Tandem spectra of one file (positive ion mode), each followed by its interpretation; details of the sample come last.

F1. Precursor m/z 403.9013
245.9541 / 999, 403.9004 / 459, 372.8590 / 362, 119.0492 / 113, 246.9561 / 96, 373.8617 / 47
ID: Reads as inorganic or metal-containing ion. (p = 0.80). RT 163 s.

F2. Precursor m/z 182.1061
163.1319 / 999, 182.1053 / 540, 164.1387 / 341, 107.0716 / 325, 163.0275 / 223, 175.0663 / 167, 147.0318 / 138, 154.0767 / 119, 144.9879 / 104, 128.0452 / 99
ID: No annotation. RT 166 s.

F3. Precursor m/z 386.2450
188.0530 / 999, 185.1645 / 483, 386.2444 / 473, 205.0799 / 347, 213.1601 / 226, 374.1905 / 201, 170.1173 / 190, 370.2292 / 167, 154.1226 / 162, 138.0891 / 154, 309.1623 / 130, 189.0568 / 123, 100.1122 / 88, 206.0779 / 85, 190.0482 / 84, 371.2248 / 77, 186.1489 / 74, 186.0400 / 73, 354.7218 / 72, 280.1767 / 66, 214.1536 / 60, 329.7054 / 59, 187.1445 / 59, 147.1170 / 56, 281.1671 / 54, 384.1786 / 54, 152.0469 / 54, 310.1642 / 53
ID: Low-mass fragments fit 147.1170 C11H15+, 100.1122 C6H14N+. RT 181 s.

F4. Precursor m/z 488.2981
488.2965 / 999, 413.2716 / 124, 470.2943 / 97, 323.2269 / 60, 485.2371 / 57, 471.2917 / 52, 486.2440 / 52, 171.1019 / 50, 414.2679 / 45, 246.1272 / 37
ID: Ion formula C26H43NNaO6+; adduct and structure open. A better scan would help confirm this. RT 183 s.

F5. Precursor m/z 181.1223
181.1216 / 999 C11H17O2+ precursor, 135.1166 / 297 C10H15+, 163.1106 / 229 C11H15O+, 101.0051 / 110, 119.0862 / 99 C9H11+, 121.0996 / 79, 137.0264 / 75, 141.0715 / 72, 105.0707 / 70 C8H9+, 148.0902 / 70, 91.0514 / 66, 129.0677 / 45, 146.1053 / 45, 130.0768 / 42 C10H10+•, 103.0530 / 42, 107.0486 / 41 C7H7O+
ID: Ion C11H17O2+, likely [M+H]+ of C11H16O2; structure open. (p = 0.83). RT 195 s.
Structure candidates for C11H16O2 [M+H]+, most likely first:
- Dihydroactinidiolide, CC1(C)CCCC2(C)OC(=O)C=C12 (0.30)
- 2-cyclohexyl-3-methyl-2H-furan-5-one, CC1=CC(=O)OC1C1CCCCC1 (0.07)
- 4-[(Z)-hex-1-enyl]-2-methyl-2H-furan-5-one, CCCCC=CC1=CC(C)OC1=O (0.05)
- none of these (0.58)

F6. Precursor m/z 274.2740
274.2733 / 999 C16H36NO2+ precursor, 106.0873 / 107 C4H12NO2+, 195.0502 / 50, 197.1183 / 40
ID: Ion formula C16H36NO2+; adduct and structure open. (p = 0.94). RT 198 s.
Structure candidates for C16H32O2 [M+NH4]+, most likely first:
- Palmitic acid, CCCCCCCCCCCCCCCC(=O)O (0.26)
- none of these (0.74)

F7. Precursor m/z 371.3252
268.2625 / 999 C17H34NO+, 269.2696 / 262, 371.3254 / 108 C21H43N2O3+ precursor, 295.1827 / 61, 129.0654 / 44 C5H9N2O2+, 355.2475 / 42
ID: Ion formula probably C21H43N2O3+. A better scan would help confirm this. (p = 0.81). RT 225 s.

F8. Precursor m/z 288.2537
288.2531 / 999 C16H34NO3+ precursor, 106.0866 / 874 C4H12NO2+, 227.1998 / 471 C14H27O2+, 270.2416 / 175 C16H32NO2+, 228.2017 / 107, 107.0898 / 45, 226.2144 / 37, 271.2509 / 30
ID: [M+H]+ of C16H33NO3; probably Lauryl diethanolamide, CCCCCCCCCCCC(=O)N(CCO)CCO or a near isomer. Likely class: Fatty Acyls. (p = 0.86). RT 231 s.
Structure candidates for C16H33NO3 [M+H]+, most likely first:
- Lauryl diethanolamide, CCCCCCCCCCCC(=O)N(CCO)CCO (0.86)
- none of these (0.14)

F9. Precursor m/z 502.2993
435.2376 / 999 C24H35O7+, 137.0597 / 569 C8H9O2+, 277.1792 / 352 C17H25O3+, 436.2397 / 254, 278.1820 / 191, 467.2618 / 124 C25H39O8+, 249.1841 / 89 C16H25O2+, 147.1154 / 60, 295.1913 / 56 C17H27O4+, 161.0932 / 54, 111.0436 / 52 C6H7O2+, 159.1156 / 49 C12H15+, 141.0547 / 46 C7H9O3+, 468.2565 / 45 C24H38NO8+, 165.0887 / 42, 203.1782 / 41 C15H23+, 135.1141 / 39, 163.1133 / 39, 250.1879 / 39, 231.1767 / 37, 164.1312 / 35, 437.2425 / 32, 351.2163 / 32, 454.2505 / 30
ID: Ion C25H44NO9+, likely [M+NH4]+ of C25H40O9; structure open. (p = 0.76). RT 255 s.

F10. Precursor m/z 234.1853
234.1852 / 999 C15H24NO+ precursor, 105.0338 / 347 C7H5O+, 178.1230 / 123 C11H16NO+, 104.0483 / 61, 122.0605 / 44 C7H8NO+, 106.0369 / 34
ID: [M+H]+ of C15H23NO; best candidate, uncertain: N,N-dibutylbenzamide, CCCCN(CCCC)C(=O)c1ccccc1. Likely class: Benzene and substituted derivatives. (p = 0.51). RT 272 s.
Structure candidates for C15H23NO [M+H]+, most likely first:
- N,N-dibutylbenzamide, CCCCN(CCCC)C(=O)c1ccccc1 (0.51)
- none of these (0.49)

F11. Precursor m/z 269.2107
155.1062 / 999 C9H15O2+, 223.2046 / 606 C15H27O+, 141.1279 / 331 C9H17O+, 156.1109 / 136, 251.1991 / 134 C16H27O2+, 186.1128 / 129, 225.2157 / 125, 95.0837 / 118, 123.1160 / 99 C9H15+, 205.1940 / 88 C15H25+, 147.1147 / 82, 142.1301 / 76, 224.2099 / 73, 107.0884 / 70, 99.0478 / 69, 252.2020 / 59, 233.1877 / 57, 223.2574 / 57
ID: Ion formula C16H29O3+; adduct and structure open. A better scan would help confirm this. (p = 0.91). RT 295 s.

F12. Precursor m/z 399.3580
296.2949 / 999 C19H38NO+, 297.2977 / 152, 399.3572 / 103 C23H47N2O3+ precursor
ID: [M+H]+ of C23H46N2O3; probably pendecamaine, CCCCCCCCCCCCCCCC(=O)NCCC[N+](C)(C)CC(=O)[O-] or a near isomer. Likely class: Carboxylic acids and derivatives. (p = 0.80). RT 297 s.
Structure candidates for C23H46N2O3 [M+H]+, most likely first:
- pendecamaine, CCCCCCCCCCCCCCCC(=O)NCCC[N+](C)(C)CC(=O)[O-] (0.80)
- none of these (0.20)

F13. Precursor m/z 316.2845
316.2836 / 999 C18H38NO3+ precursor, 106.0868 / 556 C4H12NO2+, 255.2309 / 434 C16H31O2+, 298.2747 / 145 C18H36NO2+, 162.9733 / 70, 256.2331 / 61, 107.0941 / 53, 240.9833 / 46, 180.9837 / 44, 299.2747 / 39, 254.2437 / 31, 108.0926 / 28
ID: [M+H]+ of C18H37NO3; probably N,N-bis(2-hydroxyethyl)tetradecanamide, CCCCCCCCCCCCCC(=O)N(CCO)CCO or a near isomer. Likely class: Fatty Acyls. (p = 0.74). RT 314 s.
Structure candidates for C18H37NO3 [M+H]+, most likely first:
- N,N-bis(2-hydroxyethyl)tetradecanamide, CCCCCCCCCCCCCC(=O)N(CCO)CCO (0.74)
- none of these (0.26)

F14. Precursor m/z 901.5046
901.5050 / 999 C47H70N6NaO10+ precursor, 196.1331 / 17 C11H18NO2+, 881.5204 / 10, 804.4371 / 7, 196.0310 / 7, 732.4318 / 6, 873.5024 / 6, 880.5237 / 6
ID: Ion C47H70N6NaO10+, likely [M+Na]+ of C47H70N6O10; structure open. Likely class: Peptidomimetics. Another ion of the same compound would help confirm this. (p = 0.89). RT 319 s.

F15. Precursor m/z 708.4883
708.4883 / 999 C36H70NO12+ precursor, 277.2132 / 221, 691.4592 / 202 C36H67O12+, 233.1903 / 116 C16H25O+, 133.0870 / 88 C6H13O3+, 121.0630 / 72, 148.0862 / 64, 165.0905 / 60 C10H13O2+, 147.0793 / 59 C10H11O+, 234.1908 / 59, 692.4634 / 45, 221.1368 / 43 C10H21O5+, 131.0874 / 40, 159.1141 / 37, 177.1145 / 37 C11H15NO+•, 175.0986 / 33 C11H13NO+•, 163.0723 / 32
ID: Ion C36H70NO12+, likely [M+NH4]+ of C36H66O12; structure open. (p = 0.93). RT 321 s.
Structure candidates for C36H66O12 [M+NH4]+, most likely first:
- Octoxynol-11, CC(C)(C)CC(C)(C)c1ccc(OCCOCCOCCOCCOCCOCCOCCOCCOCCOCCOCCO)cc1 (0.51)
- CCCCCCCCc1ccc(OCCOCCOCCOCCOCCOCCOCCOCCOCCOCCOCCO)cc1 (0.11)
- none of these (0.38)

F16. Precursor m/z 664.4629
664.4616 / 999 C34H66NO11+ precursor, 233.1894 / 205 C16H25O+, 647.4398 / 200 C34H63O11+, 133.0868 / 99 C6H13O3+, 277.2164 / 98 C18H29O2+, 234.1919 / 89, 121.0641 / 87 C8H9O+, 648.4381 / 75, 147.0807 / 70 C10H11O+, 149.0952 / 56 C10H13O+, 177.1115 / 53 C8H17O4+, 649.4423 / 37, 165.0909 / 32 C10H13O2+, 321.2409 / 31 C20H33O3+, 148.0889 / 27 C10H12O+•, 278.2194 / 21, 253.1349 / 20, 536.3185 / 18, 265.1676 / 17, 259.2085 / 17, 159.1206 / 17, 603.4171 / 16, 647.5296 / 15, 176.0939 / 14, 119.0518 / 14, 353.2153 / 13 C16H33O8+, 535.3073 / 13 C26H47O11+
ID: [M+NH4]+ of C34H62O11; best candidate, uncertain: Oxtoxynol-10, CC(C)(C)CC(C)(C)c1ccc(OCCOCCOCCOCCOCCOCCOCCOCCOCCOCCO)cc1. Likely class: Benzene and substituted derivatives. (p = 0.59). RT 322 s.
Structure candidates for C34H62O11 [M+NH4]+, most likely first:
- Oxtoxynol-10, CC(C)(C)CC(C)(C)c1ccc(OCCOCCOCCOCCOCCOCCOCCOCCOCCOCCO)cc1 (0.59)
- CCCCCCCCc1ccc(OCCOCCOCCOCCOCCOCCOCCOCCOCCOCCO)cc1 (0.10)
- CCCCCC(C)(C)c1ccc(OCCOCCOCCOCCOCCOCCOCCOCCOCCOCCO)cc1 (0.04)
- none of these (0.27)

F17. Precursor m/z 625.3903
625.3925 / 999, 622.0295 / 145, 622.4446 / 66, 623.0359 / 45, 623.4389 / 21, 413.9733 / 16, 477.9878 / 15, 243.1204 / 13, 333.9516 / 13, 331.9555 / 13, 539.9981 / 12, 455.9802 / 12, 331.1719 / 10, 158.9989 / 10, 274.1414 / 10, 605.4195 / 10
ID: Ion formula probably C34H57O10+. The call may need more than this one scan. RT 323 s.

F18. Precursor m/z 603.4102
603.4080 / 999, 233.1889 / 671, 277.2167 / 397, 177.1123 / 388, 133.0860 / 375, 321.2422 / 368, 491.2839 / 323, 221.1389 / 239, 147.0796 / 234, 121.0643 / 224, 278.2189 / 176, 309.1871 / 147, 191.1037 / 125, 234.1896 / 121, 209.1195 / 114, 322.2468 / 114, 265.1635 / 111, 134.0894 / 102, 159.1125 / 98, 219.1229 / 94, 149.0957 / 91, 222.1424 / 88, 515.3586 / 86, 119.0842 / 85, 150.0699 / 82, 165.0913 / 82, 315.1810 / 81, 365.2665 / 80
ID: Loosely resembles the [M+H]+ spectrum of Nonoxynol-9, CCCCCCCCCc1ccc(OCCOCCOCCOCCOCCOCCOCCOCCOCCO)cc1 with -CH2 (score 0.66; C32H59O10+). RT 324 s.

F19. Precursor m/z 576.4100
576.4105 / 999 C30H58NO9+ precursor, 559.3839 / 467 C30H55O9+, 233.1889 / 180 C16H25O+ (*CCOc1ccc(C(C)(C)CC(C)(C)C)cc1), 277.2148 / 131 C18H29O2+ (*CCOCCOc1ccc(C(C)(C)CC(C)(C)C)cc1), 560.3869 / 123, 133.0858 / 121 C6H13O3+ (*CCOCCOCCO), 447.2599 / 107 C22H39O9+ (*c1ccc(OCCOCCOCCOCCOCCOCCOCCOCCO)cc1), 121.0649 / 78 C8H9O+, 147.0795 / 67 C10H11O+, 165.0912 / 66 C10H13O2+, 177.1121 / 52 C8H17O4+ (*CCOCCOCCOCCO), 321.2478 / 39, 561.3937 / 35, 234.1930 / 33, 278.2181 / 32, 135.0807 / 30 C9H11O+, 221.1371 / 28 C10H21O5+ (*CCOCCOCCOCCOCCO), 209.1162 / 25 C12H17O3+, 163.1103 / 25, 448.2597 / 24, 148.0854 / 19, 167.1038 / 19, 259.2004 / 18, 303.2275 / 16, 515.3514 / 15, 265.1673 / 15, 315.1815 / 15, 122.0666 / 14
ID: [M+NH4]+ of C30H54O9, probably Anapoe-X-114, CC(C)(C)CC(C)(C)c1ccc(OCCOCCOCCOCCOCCOCCOCCOCCO)cc1. Likely class: Benzene and substituted derivatives. (p = 0.73). RT 325 s.
Structure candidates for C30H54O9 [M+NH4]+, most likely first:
- Anapoe-X-114, CC(C)(C)CC(C)(C)c1ccc(OCCOCCOCCOCCOCCOCCOCCOCCO)cc1 (0.73)
- CCCCCCCCc1ccc(OCCOCCOCCOCCOCCOCCOCCOCCO)cc1 (0.04)
- none of these (0.23)

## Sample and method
Organism: Cyanobacteria
Instrument: maXis
Title: Cyanobacteria Plate 32 33 34
Tags: cyanobacterial extracts
